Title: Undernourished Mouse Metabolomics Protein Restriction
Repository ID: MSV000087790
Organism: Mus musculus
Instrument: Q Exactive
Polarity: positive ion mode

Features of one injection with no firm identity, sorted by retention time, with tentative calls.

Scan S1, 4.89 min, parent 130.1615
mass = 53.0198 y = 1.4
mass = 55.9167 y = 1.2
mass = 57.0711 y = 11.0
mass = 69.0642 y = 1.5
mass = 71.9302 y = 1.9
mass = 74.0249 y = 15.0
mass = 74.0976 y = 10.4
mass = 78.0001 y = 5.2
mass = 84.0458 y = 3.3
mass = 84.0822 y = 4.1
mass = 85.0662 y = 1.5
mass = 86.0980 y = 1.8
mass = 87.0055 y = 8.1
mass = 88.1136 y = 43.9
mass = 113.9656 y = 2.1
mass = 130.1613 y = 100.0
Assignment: Neutral losses: C3H6 to 88.1136, C4H8 to 74.0976.

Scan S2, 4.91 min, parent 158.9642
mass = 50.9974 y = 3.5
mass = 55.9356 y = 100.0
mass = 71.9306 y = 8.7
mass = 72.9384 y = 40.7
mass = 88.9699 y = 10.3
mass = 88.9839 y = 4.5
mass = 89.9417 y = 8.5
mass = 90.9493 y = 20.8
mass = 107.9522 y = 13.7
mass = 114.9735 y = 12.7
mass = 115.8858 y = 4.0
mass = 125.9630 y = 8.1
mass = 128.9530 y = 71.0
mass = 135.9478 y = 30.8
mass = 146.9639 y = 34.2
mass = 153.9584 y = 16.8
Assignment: Reads as inorganic or metal-containing ion.

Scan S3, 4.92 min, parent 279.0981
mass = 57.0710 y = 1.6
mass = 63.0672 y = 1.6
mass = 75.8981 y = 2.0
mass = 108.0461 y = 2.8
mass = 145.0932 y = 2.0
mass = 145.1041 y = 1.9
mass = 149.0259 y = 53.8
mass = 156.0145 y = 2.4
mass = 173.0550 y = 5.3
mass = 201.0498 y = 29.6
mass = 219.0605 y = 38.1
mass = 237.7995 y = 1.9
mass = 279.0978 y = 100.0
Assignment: Neutral losses: C6H6 to 201.0498. Low-mass fragments fit 173.0550 C6H9N2O4+.

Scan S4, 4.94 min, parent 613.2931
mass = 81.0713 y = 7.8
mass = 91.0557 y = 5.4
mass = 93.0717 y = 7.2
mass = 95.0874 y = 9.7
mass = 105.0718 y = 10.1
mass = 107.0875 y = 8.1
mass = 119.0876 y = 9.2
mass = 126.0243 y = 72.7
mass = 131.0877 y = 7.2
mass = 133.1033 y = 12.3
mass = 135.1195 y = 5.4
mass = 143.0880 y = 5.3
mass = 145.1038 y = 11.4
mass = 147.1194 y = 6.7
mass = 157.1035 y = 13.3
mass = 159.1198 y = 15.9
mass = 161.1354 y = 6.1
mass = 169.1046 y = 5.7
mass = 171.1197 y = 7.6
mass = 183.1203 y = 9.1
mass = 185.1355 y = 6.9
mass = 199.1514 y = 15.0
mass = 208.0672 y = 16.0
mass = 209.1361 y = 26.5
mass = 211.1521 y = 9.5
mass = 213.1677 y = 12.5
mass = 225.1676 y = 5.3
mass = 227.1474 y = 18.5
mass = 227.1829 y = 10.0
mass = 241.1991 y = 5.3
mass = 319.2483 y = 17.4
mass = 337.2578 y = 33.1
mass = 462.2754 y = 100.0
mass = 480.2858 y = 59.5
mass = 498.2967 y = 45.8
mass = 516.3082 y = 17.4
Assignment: No confident match or formula.

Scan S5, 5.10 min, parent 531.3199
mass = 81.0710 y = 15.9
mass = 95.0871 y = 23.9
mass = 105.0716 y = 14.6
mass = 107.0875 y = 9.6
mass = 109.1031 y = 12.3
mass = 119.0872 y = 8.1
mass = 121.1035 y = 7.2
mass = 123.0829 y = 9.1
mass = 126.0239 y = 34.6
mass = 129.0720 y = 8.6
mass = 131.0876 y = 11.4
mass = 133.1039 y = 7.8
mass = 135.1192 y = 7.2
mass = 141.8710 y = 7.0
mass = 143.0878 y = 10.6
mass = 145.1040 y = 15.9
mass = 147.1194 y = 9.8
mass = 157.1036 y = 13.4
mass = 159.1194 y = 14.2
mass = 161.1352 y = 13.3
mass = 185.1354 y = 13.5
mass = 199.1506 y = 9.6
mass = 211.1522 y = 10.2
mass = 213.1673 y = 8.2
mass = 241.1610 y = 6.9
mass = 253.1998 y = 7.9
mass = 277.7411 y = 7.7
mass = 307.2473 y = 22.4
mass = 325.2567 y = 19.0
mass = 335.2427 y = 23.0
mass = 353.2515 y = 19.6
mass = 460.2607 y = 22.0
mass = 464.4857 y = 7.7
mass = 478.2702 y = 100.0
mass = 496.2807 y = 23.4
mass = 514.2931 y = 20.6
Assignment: Neutral losses: NH3 to 514.2931, H2O + NH3 to 496.2807.

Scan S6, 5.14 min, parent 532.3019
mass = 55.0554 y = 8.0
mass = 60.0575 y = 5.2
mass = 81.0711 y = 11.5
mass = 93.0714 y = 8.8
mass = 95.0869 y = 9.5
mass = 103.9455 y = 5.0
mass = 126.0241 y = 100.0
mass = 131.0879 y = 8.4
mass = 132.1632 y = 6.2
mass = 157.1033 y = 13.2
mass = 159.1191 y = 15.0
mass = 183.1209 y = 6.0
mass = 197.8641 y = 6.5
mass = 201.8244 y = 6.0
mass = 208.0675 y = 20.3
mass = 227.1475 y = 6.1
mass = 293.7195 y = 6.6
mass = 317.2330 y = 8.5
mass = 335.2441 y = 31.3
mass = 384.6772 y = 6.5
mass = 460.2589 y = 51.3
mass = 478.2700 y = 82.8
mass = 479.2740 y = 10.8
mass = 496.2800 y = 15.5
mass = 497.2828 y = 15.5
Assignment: Neutral losses: 2 H2O to 496.2800, 3 H2O to 478.2700.

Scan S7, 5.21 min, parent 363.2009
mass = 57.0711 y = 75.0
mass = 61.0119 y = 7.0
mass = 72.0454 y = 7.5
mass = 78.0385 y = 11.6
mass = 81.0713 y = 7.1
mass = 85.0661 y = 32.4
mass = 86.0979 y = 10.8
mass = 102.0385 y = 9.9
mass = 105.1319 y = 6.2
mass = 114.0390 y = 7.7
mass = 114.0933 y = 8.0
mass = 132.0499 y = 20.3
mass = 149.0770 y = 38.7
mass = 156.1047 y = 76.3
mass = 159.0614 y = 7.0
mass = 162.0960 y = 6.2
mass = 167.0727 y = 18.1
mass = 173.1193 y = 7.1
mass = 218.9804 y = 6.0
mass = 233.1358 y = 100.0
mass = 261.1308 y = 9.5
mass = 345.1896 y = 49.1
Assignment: Neutral losses: H2O to 345.1896. Low-mass fragments fit 72.0454 C3H6NO+.

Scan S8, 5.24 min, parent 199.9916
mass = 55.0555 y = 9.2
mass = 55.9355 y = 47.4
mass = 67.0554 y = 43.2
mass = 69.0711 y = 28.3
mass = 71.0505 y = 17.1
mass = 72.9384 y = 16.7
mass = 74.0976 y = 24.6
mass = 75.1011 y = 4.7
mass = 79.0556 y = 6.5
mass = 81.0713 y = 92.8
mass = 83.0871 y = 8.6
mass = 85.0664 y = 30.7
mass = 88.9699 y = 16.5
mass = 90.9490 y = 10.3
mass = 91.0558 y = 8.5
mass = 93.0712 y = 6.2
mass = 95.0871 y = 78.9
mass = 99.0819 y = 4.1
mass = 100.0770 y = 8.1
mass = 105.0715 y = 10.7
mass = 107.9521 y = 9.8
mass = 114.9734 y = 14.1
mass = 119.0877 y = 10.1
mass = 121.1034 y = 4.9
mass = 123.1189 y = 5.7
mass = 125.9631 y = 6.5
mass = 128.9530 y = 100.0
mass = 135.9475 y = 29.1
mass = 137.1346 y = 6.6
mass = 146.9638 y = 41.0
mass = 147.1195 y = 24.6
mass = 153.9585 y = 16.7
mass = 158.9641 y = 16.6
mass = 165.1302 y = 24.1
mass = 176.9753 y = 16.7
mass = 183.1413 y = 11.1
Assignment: Reads as inorganic or metal-containing ion. This scan alone may not settle the call.

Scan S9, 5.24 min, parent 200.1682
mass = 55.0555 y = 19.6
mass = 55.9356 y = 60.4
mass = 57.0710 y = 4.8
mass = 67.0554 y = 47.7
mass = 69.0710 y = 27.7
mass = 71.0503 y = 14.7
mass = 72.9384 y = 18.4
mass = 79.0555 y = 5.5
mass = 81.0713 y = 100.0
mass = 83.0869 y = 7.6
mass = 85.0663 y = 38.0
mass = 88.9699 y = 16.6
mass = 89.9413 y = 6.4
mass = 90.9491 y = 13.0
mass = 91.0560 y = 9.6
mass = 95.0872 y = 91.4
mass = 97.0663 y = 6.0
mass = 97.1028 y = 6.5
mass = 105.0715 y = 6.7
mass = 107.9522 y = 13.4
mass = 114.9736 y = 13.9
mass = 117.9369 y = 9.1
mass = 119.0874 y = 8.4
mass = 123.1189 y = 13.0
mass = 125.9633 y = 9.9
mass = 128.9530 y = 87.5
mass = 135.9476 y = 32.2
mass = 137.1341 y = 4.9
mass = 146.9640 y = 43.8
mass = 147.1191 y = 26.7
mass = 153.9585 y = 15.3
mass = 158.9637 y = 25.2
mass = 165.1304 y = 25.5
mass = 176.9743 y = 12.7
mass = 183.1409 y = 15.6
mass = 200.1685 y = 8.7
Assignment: Neutral losses: NH3 to 183.1409, H2O + NH3 to 165.1304.

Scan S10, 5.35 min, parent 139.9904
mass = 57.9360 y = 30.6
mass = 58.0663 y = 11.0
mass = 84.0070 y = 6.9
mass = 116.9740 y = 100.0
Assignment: Reads as inorganic or metal-containing ion.

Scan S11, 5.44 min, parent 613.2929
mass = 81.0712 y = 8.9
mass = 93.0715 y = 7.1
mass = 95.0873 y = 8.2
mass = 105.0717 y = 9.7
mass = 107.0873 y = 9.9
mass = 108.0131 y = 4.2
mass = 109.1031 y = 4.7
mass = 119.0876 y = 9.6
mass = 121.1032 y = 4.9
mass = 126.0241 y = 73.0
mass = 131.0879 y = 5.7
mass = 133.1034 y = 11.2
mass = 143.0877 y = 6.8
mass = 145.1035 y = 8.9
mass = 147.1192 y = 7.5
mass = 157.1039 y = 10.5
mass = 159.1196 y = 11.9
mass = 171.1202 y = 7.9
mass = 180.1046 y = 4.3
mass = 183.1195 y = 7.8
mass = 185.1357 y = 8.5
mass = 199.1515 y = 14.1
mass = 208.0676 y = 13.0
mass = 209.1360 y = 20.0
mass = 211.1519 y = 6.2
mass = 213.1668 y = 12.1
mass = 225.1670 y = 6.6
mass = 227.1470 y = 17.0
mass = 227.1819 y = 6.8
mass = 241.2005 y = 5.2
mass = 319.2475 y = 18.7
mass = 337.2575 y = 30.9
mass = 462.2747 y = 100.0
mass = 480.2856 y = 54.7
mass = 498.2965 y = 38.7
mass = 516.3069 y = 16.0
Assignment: No annotation.

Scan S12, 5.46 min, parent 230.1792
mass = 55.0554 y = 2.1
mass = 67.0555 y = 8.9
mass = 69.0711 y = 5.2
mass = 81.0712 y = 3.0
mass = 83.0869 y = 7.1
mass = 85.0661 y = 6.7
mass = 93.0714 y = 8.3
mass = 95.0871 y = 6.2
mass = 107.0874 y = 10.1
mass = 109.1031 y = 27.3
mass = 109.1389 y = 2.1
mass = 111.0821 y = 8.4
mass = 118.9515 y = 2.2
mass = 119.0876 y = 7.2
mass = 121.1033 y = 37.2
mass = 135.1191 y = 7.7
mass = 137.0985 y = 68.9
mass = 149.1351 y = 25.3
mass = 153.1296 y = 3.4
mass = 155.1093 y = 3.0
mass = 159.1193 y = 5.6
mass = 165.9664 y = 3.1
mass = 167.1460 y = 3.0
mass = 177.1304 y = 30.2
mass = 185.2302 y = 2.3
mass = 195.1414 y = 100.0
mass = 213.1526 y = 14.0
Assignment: Neutral losses: NH3 to 213.1526, H2O + NH3 to 195.1414.

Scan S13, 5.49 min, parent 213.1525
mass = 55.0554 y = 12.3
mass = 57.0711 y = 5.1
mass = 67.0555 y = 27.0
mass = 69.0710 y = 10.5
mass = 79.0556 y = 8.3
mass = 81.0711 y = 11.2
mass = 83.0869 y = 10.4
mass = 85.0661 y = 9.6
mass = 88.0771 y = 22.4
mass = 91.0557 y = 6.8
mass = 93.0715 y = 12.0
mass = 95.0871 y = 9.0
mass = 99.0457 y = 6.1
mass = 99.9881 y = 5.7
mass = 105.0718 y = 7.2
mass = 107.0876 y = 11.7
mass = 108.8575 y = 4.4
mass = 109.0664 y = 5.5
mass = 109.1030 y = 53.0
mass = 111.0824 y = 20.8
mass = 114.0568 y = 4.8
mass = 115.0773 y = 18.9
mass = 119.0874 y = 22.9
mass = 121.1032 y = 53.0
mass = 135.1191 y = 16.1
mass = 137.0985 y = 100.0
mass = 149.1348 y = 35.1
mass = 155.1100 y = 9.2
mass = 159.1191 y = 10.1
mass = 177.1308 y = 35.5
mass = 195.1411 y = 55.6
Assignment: Neutral losses: H2O to 195.1411, 2 H2O to 177.1308.

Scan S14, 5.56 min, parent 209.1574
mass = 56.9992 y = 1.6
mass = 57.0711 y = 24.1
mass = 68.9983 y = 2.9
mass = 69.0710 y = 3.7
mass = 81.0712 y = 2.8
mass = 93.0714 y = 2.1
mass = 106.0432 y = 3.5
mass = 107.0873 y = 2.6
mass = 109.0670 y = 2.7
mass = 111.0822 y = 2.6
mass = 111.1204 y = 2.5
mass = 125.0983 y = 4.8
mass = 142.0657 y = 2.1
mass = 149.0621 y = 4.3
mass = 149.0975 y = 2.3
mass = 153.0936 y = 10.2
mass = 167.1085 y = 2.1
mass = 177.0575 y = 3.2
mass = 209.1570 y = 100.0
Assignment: Neutral losses: C4H8 to 153.0936.

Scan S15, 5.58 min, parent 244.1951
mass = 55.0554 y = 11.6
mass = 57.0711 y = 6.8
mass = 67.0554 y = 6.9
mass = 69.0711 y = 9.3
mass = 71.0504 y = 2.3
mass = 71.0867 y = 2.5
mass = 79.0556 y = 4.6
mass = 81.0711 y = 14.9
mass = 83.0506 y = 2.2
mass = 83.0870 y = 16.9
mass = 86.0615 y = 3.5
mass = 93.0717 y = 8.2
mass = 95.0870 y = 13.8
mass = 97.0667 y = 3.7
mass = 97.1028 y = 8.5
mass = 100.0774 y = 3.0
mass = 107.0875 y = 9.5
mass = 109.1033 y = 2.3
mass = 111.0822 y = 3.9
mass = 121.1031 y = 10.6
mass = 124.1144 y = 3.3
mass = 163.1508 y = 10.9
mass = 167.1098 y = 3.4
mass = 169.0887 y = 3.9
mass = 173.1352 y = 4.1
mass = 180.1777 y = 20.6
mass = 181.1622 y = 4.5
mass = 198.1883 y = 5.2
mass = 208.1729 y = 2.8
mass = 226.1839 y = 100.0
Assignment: Neutral losses: H2O to 226.1839, CH2O2 + H2O to 180.1777.

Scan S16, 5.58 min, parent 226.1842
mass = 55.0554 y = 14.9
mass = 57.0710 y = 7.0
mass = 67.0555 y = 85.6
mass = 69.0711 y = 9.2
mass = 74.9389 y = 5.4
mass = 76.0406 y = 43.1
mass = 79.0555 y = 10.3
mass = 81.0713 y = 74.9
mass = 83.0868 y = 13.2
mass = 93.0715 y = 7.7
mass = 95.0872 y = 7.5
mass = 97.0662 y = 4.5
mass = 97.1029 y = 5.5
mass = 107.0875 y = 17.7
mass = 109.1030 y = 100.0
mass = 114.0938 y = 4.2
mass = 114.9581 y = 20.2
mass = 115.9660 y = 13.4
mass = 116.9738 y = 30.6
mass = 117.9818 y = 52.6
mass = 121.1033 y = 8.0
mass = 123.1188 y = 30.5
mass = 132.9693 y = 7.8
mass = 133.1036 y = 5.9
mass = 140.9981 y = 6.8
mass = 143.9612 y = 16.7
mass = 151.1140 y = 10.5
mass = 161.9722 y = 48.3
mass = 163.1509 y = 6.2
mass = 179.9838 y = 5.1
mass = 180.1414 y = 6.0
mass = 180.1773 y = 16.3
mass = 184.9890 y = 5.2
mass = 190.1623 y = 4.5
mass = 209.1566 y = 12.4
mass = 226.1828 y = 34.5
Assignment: Neutral losses: NH3 to 209.1566, CH2O2 to 180.1773.
